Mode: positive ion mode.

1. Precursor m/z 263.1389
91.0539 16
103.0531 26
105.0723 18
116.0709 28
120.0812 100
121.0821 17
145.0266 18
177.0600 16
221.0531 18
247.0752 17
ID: C14H19N2O3+; most likely C14H18N2O3 as [M+H]+. No structure assigned. Eluted at 2.1 min.

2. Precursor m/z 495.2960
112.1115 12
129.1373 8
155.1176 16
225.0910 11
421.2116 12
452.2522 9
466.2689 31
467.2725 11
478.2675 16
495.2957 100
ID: C28H39N4O4+; most likely C28H38N4O4 as [M+H]+. No structure assigned. Eluted at 2.8 min.
Structure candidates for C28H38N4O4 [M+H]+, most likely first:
  O=C1CC2NCCCNCCCCN(CCCN1)C(=O)CCc1ccc(O)c(c1)Oc1ccc2cc1 (in silico) 0.17
  other 0.83
Peaks:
  112.1115: C7H14N+
  155.1176: C8H15N2O+
  225.0910: C15H13O2+
  421.2116: C25H29N2O4+ loss of C3H10N2
  452.2522: C26H34N3O4+ loss of C2H5N
  466.2689: C27H36N3O4+ loss of CH3N
  478.2675: C28H36N3O4+ loss of NH3
  495.2957: C28H39N4O4+ (precursor)

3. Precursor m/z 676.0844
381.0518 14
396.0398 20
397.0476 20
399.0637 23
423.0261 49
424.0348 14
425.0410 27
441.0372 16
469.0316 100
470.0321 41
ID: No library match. Tentative formulas, best first: C21H26NO24+ 0.30. Eluted at 1.6 min.

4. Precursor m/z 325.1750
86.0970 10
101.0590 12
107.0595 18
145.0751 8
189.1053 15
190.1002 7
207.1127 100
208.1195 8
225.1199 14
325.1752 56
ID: Best ion formula, uncertain: C16H25N2O5+. A better scan would help confirm this. Eluted at 2.1 min.
Peaks:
  86.0970: C5H12N+
  101.0590: C5H9O2+
  107.0595: C6H7N2+
  145.0751: C9H9N2+ loss of C7H16O5
  207.1127: C11H15N2O2+ loss of C5H10O3
  325.1752: C16H25N2O5+ (precursor)

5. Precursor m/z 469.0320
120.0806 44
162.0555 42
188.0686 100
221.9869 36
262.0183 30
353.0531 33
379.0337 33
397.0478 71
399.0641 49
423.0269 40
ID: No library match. No formula scored well. Mass differences fit CH2O2 to 423.0269. Low-mass fragments fit 120.0806 C8H10N+. Possible markers: 120.0806 (phenylalanine immonium). Eluted at 1.7 min.

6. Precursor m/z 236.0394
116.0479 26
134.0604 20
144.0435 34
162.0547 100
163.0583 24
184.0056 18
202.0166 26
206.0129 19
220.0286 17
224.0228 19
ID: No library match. No formula scored well. Eluted at 1.6 min.

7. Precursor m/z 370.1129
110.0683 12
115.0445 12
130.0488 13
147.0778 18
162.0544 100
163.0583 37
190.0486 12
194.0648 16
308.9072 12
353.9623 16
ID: Best ion formula, uncertain: C16H20NO9+. A better scan would help confirm this. Some main peaks are unassigned, so the spectrum may be mixed. Eluted at 1.3 min.

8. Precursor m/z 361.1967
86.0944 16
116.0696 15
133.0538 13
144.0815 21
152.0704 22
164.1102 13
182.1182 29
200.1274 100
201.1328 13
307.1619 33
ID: Best ion formula, uncertain: C16H29N2O7+. A better scan would help confirm this. Eluted at 1.3 min.
Peaks:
  116.0696: C5H10NO2+
  144.0815: C10H10N+
  152.0704: C8H10NO2+
  182.1182: C10H16NO2+ loss of C6H13NO5
  200.1274: C10H18NO3+ loss of C6H11NO4

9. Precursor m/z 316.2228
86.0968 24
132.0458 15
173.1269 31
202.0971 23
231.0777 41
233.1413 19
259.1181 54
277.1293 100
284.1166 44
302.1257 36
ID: Best ion formula, uncertain: C15H30N3O4+. The call may need more than this one scan. Some main peaks are unassigned, so the spectrum may be mixed. Eluted at 2.0 min.

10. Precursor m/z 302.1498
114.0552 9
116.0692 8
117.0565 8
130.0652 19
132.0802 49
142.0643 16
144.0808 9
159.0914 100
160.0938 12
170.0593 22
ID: Likely trp-pro, NC(Cc1c[nH]c2ccccc12)C(=O)N1CCCC1C(=O)O or a close isomer (C16H19N3O3, [M+H]+). Likely class: Carboxylic acids and derivatives. Eluted at 2.8 min.
Structure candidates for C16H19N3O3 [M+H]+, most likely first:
  trp-pro, NC(Cc1c[nH]c2ccccc12)C(=O)N1CCCC1C(=O)O 0.83
  other 0.17
Peaks:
  114.0552: C5H8NO2+ loss of C11H12N2O
  130.0652: C9H8N+ loss of C7H12N2O3
  132.0802: C9H10N+ loss of C7H10N2O3
  142.0643: C10H8N+ loss of C6H12N2O3
  144.0808: C10H10N+ loss of C6H10N2O3
  159.0914: C10H11N2+ loss of C6H9NO3
  170.0593: C11H8NO+ loss of C5H12N2O2

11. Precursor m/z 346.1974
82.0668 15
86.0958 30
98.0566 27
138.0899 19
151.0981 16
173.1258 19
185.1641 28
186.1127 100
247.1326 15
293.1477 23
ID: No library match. Tentative formulas, best first: C15H28N3O6+ 0.14. Low-mass fragments fit 86.0958 C5H12N+. Possible markers: 86.0958 (leucine or isoleucine immonium). Eluted at 0.7 min.

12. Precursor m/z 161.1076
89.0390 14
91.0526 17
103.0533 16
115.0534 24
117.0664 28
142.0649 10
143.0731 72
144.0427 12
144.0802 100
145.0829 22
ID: [M+H]+ of C10H12N2, probably Tryptamine, NCCc1c[nH]c2ccccc12. Likely class: Indoles and derivatives. Eluted at 1.2 min.
Structure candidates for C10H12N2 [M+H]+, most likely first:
  Tryptamine, NCCc1c[nH]c2ccccc12 0.81
  other 0.19
Peaks:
  89.0390: C7H5+ loss of C3H8N2
  103.0533: C8H7+ loss of C2H6N2
  115.0534: C9H7+ loss of CH6N2
  143.0731: C10H9N+•
  144.0802: C10H10N+ loss of NH3

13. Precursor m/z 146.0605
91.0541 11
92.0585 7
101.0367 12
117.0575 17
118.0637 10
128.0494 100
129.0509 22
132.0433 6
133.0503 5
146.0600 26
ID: Composition C9H8NO+; not identified further. A better scan would help confirm this. Eluted at 2.6 min.
Peaks:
  91.0541: C7H7+ loss of C2HNO
  117.0575: C8H7N+•
  128.0494: C9H6N+ loss of H2O
  146.0600: C9H8NO+ (precursor)

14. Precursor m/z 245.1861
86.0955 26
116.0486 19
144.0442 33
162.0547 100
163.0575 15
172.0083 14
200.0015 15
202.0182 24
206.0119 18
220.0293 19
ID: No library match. No formula scored well. Low-mass fragments fit 86.0955 C5H12N+. Possible markers: 86.0955 (leucine or isoleucine immonium). Eluted at 1.7 min.

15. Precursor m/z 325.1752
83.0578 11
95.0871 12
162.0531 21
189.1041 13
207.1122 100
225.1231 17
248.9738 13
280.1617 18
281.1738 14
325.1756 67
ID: Best ion formula, uncertain: C16H25N2O5+. A better scan would help confirm this. Eluted at 1.9 min.
Peaks:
  207.1122: C11H15N2O2+ loss of C5H10O3
  225.1231: C11H17N2O3+ loss of C5H8O2
  325.1756: C16H25N2O5+ (precursor)

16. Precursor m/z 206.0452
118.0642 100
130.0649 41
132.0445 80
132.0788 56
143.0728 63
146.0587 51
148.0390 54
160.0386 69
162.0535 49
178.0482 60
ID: C10H8NO4+; most likely C10H7NO4 as [M+H]+. No structure assigned. Eluted at 1.1 min.

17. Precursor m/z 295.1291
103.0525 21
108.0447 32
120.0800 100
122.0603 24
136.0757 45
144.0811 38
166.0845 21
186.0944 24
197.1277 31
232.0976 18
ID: Best ion formula, uncertain: C14H19N2O5+. Likely class: Carboxylic acids and derivatives. Eluted at 1.4 min.
Structure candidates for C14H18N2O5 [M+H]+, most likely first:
  Glutamylphenylalanine, NC(CCC(=O)NC(Cc1ccccc1)C(=O)O)C(=O)O 0.28
  Gaburedin A, O=C(O)CCCNC(=O)NC(Cc1ccccc1)C(=O)O 0.05
  other 0.67
Peaks:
  108.0447: C6H6NO+ loss of C8H13NO4
  120.0800: C8H10N+ loss of C6H9NO5
  122.0603: C7H8NO+ loss of C7H11NO4
  136.0757: C8H10NO+ loss of C6H9NO4
  144.0811: C10H10N+ loss of C4H9NO5
  197.1277: C10H17N2O2+ loss of C4H2O3
  232.0976: C13H14NO3+ loss of CH5NO2

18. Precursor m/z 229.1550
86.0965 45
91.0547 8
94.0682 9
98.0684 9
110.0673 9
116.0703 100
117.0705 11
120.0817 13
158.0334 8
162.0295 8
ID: C11H21N2O3+; most likely C11H20N2O3 as [M+H]+. No structure assigned. Eluted at 0.8 min.
Structure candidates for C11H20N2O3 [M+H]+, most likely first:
  H-Ile-Pro-OH, CCC(C)C(N)C(=O)N1CCCC1C(=O)O 0.08
  Leucylproline, CC(C)CC(N)C(=O)N1CCCC1C(=O)O 0.05
  other 0.87
Peaks:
  86.0965: C5H12N+ loss of C6H9NO3
  91.0547: C7H7+ loss of C4H14N2O3
  116.0703: C5H10NO2+ loss of C6H11NO
  117.0705: C9H9+ loss of C2H12N2O3

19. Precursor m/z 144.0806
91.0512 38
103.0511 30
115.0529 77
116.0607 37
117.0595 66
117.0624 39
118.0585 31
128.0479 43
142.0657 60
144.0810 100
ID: Composition C10H10N+; not identified further. Eluted at 1.2 min.

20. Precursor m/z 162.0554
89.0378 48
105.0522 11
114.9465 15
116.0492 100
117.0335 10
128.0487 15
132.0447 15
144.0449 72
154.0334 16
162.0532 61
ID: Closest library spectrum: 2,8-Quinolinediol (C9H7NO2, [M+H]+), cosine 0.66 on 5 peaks; too weak to name it. Tentative formulas, best first: C9H8NO2+ 0.92. Top candidate: [M+H]+ of C9H7NO2. If C9H8NO2+: fragment formulas: 144.0449 C9H6NO+, 132.0447 C8H6NO+, 117.0335 C8H5O+, 116.0492 C8H6N+, 89.0378 C7H5+. Mass differences fit H2O to 144.0449, CH2O to 132.0447, CH3NO to 117.0335, CH2O2 to 116.0492. Eluted at 2.6 min.

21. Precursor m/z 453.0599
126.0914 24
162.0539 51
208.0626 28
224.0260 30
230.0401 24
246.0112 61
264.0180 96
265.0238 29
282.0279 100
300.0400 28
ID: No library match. No formula scored well. Low-mass fragments fit 126.0914 C7H12NO+. Eluted at 1.6 min.

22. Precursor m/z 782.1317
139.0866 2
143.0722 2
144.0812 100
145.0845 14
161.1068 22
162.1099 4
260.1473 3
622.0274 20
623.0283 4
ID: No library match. No formula scored well. Low-mass fragments fit 161.1068 C10H13N2+, 144.0812 C10H10N+. Eluted at 1.2 min.

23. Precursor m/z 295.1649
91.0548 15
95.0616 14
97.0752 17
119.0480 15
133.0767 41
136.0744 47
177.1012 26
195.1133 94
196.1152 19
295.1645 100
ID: C15H23N2O4+; most likely C15H22N2O4 as [M+H]+. No structure assigned. Eluted at 2.1 min.
Peaks:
  91.0548: C7H7+
  97.0752: C5H9N2+ loss of C10H14O4
  133.0767: C8H9N2+ loss of C7H14O4
  177.1012: C10H13N2O+ loss of C5H10O3
  195.1133: C10H15N2O2+ loss of C5H8O2
  295.1645: C15H23N2O4+ (precursor)

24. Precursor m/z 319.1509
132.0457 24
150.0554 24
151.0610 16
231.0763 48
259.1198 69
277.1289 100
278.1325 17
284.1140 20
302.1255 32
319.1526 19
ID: Best ion formula, uncertain: C14H19N6O3+. A better scan would help confirm this. Eluted at 2.0 min.
Peaks:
  150.0554: C8H8NO2+ loss of C6H11N5O
  151.0610: C6H7N4O+ loss of C8H12N2O2
  231.0763: C12H11N2O3+ loss of C2H8N4
  259.1198: C13H15N4O2+ loss of CH4N2O
  277.1289: C13H17N4O3+ loss of CH2N2
  284.1140: C14H14N5O2+ loss of H2O + NH3
  302.1255: C14H16N5O3+ loss of NH3
  319.1526: C14H19N6O3+ (precursor)

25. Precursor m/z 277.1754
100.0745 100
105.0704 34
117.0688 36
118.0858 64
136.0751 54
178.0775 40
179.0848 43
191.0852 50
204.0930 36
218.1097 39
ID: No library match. No formula scored well. Low-mass fragments fit 118.0858 C5H12NO2+, 105.0704 C8H9+. Eluted at 0.8 min.

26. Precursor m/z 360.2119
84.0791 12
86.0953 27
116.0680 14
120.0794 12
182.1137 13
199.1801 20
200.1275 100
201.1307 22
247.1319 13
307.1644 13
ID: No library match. No formula scored well. Eluted at 1.4 min.

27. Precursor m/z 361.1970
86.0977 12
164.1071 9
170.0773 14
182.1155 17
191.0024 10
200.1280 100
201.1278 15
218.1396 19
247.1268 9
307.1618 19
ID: Best ion formula, uncertain: C16H29N2O7+. A better scan would help confirm this. Eluted at 1.4 min.
Peaks:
  164.1071: C10H14NO+ loss of C6H15NO6
  200.1280: C10H18NO3+ loss of C6H11NO4
  201.1278: C14H17O+ loss of C2H12N2O6
  218.1396: C10H20NO4+ loss of C6H9NO3

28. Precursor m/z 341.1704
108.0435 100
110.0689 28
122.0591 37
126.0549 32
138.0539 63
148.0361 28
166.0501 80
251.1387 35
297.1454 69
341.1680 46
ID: Best ion formula, uncertain: C16H25N2O6+. Eluted at 2.4 min.
Structure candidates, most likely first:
  COC1OC2COC(c3ccccc3)OC2C(O)C1NC(C)=O as [M+NH4]+ 0.10
  CCOc1ccc(NC2OC(CO)C(O)C(O)C2NC(C)=O)cc1 as [M+H]+ 0.03
  other 0.87
Peaks:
  108.0435: C6H6NO+
  122.0591: C7H8NO+
  126.0549: C6H8NO2+
  138.0539: C7H8NO2+
  166.0501: C8H8NO3+ loss of C8H17NO3
  251.1387: C13H19N2O3+ loss of C3H6O3
  297.1454: C14H21N2O5+ loss of C2H4O
  341.1680: C16H25N2O6+ (precursor)

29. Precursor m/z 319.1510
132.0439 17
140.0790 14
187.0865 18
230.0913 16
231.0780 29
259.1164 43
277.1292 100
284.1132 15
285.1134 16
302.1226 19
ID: C14H19N6O3+; most likely C14H18N6O3 as [M+H]+. No structure assigned. A better scan would help confirm this. Eluted at 1.9 min.
Peaks:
  132.0439: C8H6NO+ loss of C6H13N5O2
  187.0865: C11H11N2O+ loss of C3H8N4O2
  230.0913: C12H12N3O2+ loss of C2H7N3O
  277.1292: C13H17N4O3+ loss of CH2N2
  284.1132: C14H14N5O2+ loss of H2O + NH3

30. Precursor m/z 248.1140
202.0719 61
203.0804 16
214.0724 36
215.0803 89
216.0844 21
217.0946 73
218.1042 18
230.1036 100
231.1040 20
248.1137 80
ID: C11H14N5O2+; most likely C11H13N5O2 as [M+H]+. No structure assigned. Eluted at 0.9 min.
Structure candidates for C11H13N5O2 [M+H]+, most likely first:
  CC(CO)c1cn2c3nc[nH]c3c(=O)n(C)c2n1 (in silico) 0.17
  other 0.83
Peaks:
  202.0719: C9H8N5O+ loss of C2H6O
  214.0724: C10H8N5O+ loss of CH6O
  215.0803: C10H9N5O+•
  217.0946: C10H11N5O+•
  218.1042: C10H12N5O+ loss of CH2O
  230.1036: C11H12N5O+ loss of H2O
  248.1137: C11H14N5O2+ (precursor)

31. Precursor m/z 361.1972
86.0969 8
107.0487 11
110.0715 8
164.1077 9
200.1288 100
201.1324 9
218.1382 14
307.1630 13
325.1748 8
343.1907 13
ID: Best ion formula, uncertain: C16H29N2O7+. A better scan would help confirm this. Eluted at 1.5 min.
Peaks:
  86.0969: C5H12N+
  107.0487: C7H7O+
  164.1077: C10H14NO+ loss of C6H15NO6
  200.1288: C10H18NO3+ loss of C6H11NO4
  218.1382: C10H20NO4+ loss of C6H9NO3
  325.1748: C16H25N2O5+ loss of 2 H2O

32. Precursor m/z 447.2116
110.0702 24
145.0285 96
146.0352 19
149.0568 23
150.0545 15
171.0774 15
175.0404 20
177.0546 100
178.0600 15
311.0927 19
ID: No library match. No formula scored well. Eluted at 2.4 min.

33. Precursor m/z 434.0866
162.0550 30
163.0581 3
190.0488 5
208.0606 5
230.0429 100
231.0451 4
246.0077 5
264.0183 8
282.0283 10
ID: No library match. Tentative formulas, best first: C15H20N3O10S+ 0.60. Top candidate: [M+H]+ of C15H19N3O10S. If C15H20N3O10S+: fragments: 282.0283 C8H12NO8S+, 264.0183 C8H10NO7S+, 246.0077 C8H8NO6S+, 230.0429 C4H12N3O6S+, 208.0606 C10H10NO4+, 190.0488 C10H8NO3+, 162.0550 C9H8NO2+. Eluted at 1.6 min.

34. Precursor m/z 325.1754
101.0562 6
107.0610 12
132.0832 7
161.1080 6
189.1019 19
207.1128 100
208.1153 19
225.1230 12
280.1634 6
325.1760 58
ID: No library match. Tentative formulas, best first: C16H25N2O5+ 0.15. Eluted at 2.1 min.

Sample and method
Sample origin: Mus musculus
Instrument: maXis
Sample metadata: material: feces; treatment stage: Post-treatment; treatment: drinking water only (control); time: day after treatment: d13; method: C18 reverse phase, positive ESI LC-MS/MS
Tags: Metabolomics
Repository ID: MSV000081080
